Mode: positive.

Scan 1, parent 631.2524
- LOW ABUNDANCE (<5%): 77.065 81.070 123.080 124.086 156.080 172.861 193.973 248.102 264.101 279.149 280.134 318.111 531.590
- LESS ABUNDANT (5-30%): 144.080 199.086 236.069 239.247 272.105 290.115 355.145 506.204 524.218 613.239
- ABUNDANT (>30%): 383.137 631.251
Low-mass fragments fit 156.080 C11H10N+, 144.080 C10H10N+, 123.080 C8H11O+, 81.070 C6H9+. It comes off at 477 s.

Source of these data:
Source given for the study: environmental samples
Instrument: Q Exactive
Extract: solid phase extraction (PPL), methanol
Method: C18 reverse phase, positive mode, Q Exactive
Material: soil dissolved organic matter
Setting: Amazon rain-forest soil
Title: Soil DOM
